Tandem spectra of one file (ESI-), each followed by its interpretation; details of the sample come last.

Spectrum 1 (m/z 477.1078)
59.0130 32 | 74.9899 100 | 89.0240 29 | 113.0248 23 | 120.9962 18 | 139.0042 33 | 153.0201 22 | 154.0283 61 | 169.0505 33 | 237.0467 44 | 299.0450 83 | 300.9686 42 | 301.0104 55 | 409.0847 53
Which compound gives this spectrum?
No confident formula. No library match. Elutes at 308 s. Energy setting: 40.

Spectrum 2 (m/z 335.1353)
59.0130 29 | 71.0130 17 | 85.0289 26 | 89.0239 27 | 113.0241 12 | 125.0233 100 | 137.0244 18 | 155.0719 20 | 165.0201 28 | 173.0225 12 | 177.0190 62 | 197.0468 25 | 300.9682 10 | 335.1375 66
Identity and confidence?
No confident formula. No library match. The spectrum may be mixed. Elutes at 308 s. Energy setting: 40.

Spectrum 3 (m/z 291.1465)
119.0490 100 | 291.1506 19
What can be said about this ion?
Formula candidates: C14H19N4O3- (score 0.48, explains 66%). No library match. Elutes at 308 s. Energy setting: 40.

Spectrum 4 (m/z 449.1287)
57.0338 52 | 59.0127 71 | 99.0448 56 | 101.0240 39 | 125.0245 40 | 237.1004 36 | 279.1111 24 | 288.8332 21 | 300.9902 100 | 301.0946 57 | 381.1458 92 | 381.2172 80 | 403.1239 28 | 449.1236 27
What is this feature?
Best ion formula, uncertain: C18H25O13-. This ion alone may not settle the call. Elutes at 308 s. Energy setting: 40.

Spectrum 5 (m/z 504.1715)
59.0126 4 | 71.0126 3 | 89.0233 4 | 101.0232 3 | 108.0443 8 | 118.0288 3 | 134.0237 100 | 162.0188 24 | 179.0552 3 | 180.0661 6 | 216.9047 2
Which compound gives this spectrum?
Formula candidates: C21H30NO13- (score 0.95, explains 91%). If right, neutral C21H31NO13, [M-H]-. Under C21H30NO13-: assigned ions: 180.0661 C9H10NO3-, 134.0237 C7H4NO2-, 108.0443 C6H6NO-, 89.0233 C3H5O3-, 59.0126 C2H3O2-. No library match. The spectrum may be mixed. Elutes at 308 s. Energy setting: 40.

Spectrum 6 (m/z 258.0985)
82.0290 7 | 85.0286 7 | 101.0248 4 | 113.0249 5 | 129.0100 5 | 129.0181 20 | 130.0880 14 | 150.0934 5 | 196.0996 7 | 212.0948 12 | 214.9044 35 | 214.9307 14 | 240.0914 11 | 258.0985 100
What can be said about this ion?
No confident formula. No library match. Elutes at 308 s. Energy setting: 40.

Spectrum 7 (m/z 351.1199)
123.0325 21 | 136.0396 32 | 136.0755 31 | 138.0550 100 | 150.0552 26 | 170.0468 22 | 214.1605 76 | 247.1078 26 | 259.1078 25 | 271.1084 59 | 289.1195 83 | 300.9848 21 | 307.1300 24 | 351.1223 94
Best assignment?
No confident formula. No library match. Elutes at 309 s. Energy setting: 40.

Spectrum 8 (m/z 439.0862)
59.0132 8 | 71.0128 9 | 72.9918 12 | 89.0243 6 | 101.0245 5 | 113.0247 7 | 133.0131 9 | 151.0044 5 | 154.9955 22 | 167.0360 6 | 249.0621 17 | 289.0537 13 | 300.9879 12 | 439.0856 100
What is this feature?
No confident formula. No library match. Elutes at 309 s. Energy setting: 40.

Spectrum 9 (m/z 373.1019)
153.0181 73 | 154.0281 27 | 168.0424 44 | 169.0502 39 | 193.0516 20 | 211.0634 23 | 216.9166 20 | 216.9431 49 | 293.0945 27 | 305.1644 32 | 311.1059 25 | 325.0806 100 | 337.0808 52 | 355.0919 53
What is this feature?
No confident formula. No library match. Elutes at 309 s. Energy setting: 40.

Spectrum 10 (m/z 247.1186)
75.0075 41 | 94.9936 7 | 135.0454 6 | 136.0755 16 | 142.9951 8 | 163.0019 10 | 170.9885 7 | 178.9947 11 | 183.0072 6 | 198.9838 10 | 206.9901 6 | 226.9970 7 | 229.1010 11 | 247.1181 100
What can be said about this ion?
Ion formula C11H19O6-; adduct and structure open. The spectrum may be mixed. Elutes at 309 s. Energy setting: 40.

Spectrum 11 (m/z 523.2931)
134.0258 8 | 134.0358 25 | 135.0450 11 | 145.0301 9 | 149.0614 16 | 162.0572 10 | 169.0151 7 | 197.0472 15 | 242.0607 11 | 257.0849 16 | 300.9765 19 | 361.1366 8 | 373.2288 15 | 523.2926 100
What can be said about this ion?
No confident formula. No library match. Elutes at 309 s. Energy setting: 40.

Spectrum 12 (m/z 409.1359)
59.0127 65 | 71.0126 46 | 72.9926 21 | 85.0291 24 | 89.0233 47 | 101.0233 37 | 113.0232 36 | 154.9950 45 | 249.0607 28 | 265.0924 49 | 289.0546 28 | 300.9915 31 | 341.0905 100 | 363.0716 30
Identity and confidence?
No confident formula. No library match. The spectrum may be mixed. Elutes at 309 s. Energy setting: 40.

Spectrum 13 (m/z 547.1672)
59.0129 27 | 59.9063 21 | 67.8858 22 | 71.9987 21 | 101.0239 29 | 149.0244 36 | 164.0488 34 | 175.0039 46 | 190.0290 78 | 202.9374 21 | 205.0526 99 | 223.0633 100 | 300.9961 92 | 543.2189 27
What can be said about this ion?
No confident formula. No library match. Elutes at 309 s. Energy setting: 40.

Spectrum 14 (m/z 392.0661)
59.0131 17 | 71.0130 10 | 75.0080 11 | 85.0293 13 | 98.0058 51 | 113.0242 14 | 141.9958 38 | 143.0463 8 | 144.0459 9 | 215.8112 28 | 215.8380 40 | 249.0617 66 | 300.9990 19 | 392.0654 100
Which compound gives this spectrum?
No confident formula. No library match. Elutes at 309 s. Energy setting: 40.

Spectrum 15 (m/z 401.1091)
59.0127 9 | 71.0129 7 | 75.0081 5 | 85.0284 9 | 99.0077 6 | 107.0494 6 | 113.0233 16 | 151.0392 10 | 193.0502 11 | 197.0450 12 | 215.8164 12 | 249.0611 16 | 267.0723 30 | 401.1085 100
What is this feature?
No confident formula. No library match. Elutes at 310 s. Energy setting: 40.

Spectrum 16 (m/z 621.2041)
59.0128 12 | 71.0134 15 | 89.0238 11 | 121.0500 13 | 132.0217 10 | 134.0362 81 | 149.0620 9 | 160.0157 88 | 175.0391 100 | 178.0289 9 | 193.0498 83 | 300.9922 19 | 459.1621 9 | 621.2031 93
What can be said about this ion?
No confident formula. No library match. Elutes at 310 s. Energy setting: 40.

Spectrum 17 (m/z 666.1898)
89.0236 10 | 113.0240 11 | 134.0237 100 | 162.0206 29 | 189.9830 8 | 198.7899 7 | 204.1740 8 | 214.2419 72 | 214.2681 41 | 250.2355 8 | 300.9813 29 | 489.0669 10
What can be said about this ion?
No confident formula. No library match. Elutes at 310 s. Energy setting: 40.

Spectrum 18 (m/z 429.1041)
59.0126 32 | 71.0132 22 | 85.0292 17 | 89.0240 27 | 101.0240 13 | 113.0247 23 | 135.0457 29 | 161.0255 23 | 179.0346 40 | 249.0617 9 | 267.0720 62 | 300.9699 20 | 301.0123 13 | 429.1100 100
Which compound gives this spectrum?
No confident formula. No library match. Elutes at 310 s. Energy setting: 40.

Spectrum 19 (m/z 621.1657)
59.0129 15 = C2H3O2- | 71.0130 6 = C3H3O2- | 79.0303 7 | 95.1129 7 | 112.9849 10 = C2H2NaO4- | 132.0216 7 | 134.0362 68 = C8H6O2-• | 160.0157 57 | 175.0391 70 = C10H7O3- | 193.0504 63 | 213.7835 17 | 213.8091 100 | 300.2215 7 | 300.9818 29
Which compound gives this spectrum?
Best ion formula, uncertain: C23H34NaO18-. This ion alone may not settle the call. The spectrum may be mixed. Elutes at 310 s. Energy setting: 40.

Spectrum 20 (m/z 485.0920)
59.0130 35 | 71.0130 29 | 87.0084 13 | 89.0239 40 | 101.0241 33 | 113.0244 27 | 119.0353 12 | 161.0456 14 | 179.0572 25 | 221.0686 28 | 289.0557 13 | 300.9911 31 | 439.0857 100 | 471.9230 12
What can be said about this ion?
Formula candidates: C14H22N4O13P- (score 0.74, explains 81%); C25H17N4O5S- (score 0.18, explains 83%). Under C14H22N4O13P-: peaks explained: 439.0857 C13H20N4O11P-, 300.9911 C2H10N2O13P-, 221.0686 C7H14N2O4P-, 179.0572 C5H12N2O3P-, 161.0456 C7H5N4O-, 119.0353 C5H3N4-, 113.0244 C5H5O3-, 101.0241 C4H5O3-, 89.0239 C3H5O3-, 87.0084 C3H3O3-, 71.0130 C3H3O2-, 59.0130 C2H3O2-. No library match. The spectrum may be mixed. Elutes at 310 s. Energy setting: 40.

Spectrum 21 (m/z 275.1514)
73.0288 4 | 94.9945 8 | 119.0490 100 = C8H7O- | 135.0071 4 | 147.0071 3 | 163.0022 4 | 167.0156 3 | 190.9969 6 | 203.0843 6 | 207.0299 4 | 214.9961 4 | 231.0114 6 | 233.1331 10 | 275.1553 37
What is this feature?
Likely Coumaroyl agmatine, NC(N)=NCCCCNC(=O)C=Cc1ccc(O)cc1 or a close isomer (C14H20N4O2, [M-H]-). Class: Cinnamic acids and derivatives. The spectrum may be mixed. Elutes at 310 s. Energy setting: 40.
Structure candidates for C14H20N4O2 [M-H]-, most likely first: 0.35 Coumaroyl agmatine, NC(N)=NCCCCNC(=O)C=Cc1ccc(O)cc1; 0.65 something else

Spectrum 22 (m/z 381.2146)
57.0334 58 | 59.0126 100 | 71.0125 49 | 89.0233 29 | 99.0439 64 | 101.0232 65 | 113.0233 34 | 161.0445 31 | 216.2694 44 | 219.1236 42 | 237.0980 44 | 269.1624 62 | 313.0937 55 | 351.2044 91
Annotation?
No confident formula. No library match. The spectrum may be mixed. Elutes at 310 s. Energy setting: 40.

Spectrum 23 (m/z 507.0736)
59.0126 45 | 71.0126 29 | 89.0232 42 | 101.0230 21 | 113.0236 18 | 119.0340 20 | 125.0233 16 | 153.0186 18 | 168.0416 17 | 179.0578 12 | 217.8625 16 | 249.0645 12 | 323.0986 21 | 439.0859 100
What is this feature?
No confident formula. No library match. The spectrum may be mixed. Elutes at 311 s. Energy setting: 40.

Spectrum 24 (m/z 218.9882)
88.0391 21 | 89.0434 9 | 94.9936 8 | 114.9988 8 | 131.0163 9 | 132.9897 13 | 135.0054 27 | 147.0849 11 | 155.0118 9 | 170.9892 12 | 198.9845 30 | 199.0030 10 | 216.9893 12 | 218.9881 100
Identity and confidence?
Best ion formula, uncertain: C6HF6O2-. This ion alone may not settle the call. The spectrum may be mixed. Elutes at 311 s. Energy setting: 40.

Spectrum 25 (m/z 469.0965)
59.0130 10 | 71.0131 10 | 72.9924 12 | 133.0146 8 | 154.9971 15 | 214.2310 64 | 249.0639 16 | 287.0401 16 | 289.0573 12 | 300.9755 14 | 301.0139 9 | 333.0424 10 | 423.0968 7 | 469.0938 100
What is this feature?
No confident formula. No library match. Elutes at 311 s. Energy setting: 40.

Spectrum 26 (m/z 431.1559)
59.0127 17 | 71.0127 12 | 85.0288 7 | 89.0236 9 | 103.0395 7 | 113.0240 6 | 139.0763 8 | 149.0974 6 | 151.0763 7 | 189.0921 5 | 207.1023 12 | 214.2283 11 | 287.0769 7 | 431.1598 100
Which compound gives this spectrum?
No confident formula. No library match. Elutes at 311 s. Energy setting: 40.

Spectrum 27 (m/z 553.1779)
59.0126 51 = C2H3O2- | 71.0126 39 = C3H3O2- | 89.0232 53 = C3H5O3- | 101.0233 35 = C4H5O3- | 113.0231 24 = C5H5O3- | 119.0338 34 = C4H7O4- | 125.0234 27 = C6H5O3- | 153.0185 21 = C7H5O4- | 161.0453 14 = C6H9O5- | 168.0419 16 = C8H8O4-• | 179.0549 26 = C6H11O6- | 221.0656 15 = C8H13O7- | 300.9838 9 | 323.0982 100
What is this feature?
Ion formula C22H33O16-; adduct and structure open. Elutes at 311 s. Energy setting: 40.

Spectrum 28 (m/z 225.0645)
92.9946 3 = C3H2NaO2- | 96.9588 4 | 111.0052 3 | 129.0573 4 | 130.0651 41 = C9H8N- (*Cc1c[nH]c2ccccc12) | 153.0530 3 | 157.0759 6 = C10H9N2- (*C(N)Cc1c[nH]c2ccccc12) | 161.0039 3 | 161.0471 5 = C9H7NO2-• | 163.0369 3 | 166.0264 3 = C9H5NNaO- | 204.9939 3 | 207.0271 21 | 225.0637 100 = precursor
What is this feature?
Likely Tryptophan, NC(Cc1c[nH]c2ccccc12)C(=O)O (C11H12N2O2, [M+Na-2H]-). This ion alone may not settle the call. Elutes at 311 s. Energy setting: 40.

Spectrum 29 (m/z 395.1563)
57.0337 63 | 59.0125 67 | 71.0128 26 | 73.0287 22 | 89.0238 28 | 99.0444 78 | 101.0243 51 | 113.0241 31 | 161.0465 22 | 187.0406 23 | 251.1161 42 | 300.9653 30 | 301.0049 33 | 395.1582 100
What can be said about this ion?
No confident formula. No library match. Elutes at 311 s. Energy setting: 40.

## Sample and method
Organism: Triticum aestivum
Mass spectrometer: Thermo Q Exactive HF-X Orbitrap
Study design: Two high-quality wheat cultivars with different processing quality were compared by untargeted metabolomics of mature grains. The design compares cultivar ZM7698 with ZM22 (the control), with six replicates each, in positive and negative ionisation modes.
Strain: Zhengmai 7698
Extract: 80% methanol
Material: grain
Method: negative polarity, C18
This injection: chromatography: Reversed phase; Thermo Hypersil GOLD C18 (100 x 2.1mm, 1.9um)
Dataset: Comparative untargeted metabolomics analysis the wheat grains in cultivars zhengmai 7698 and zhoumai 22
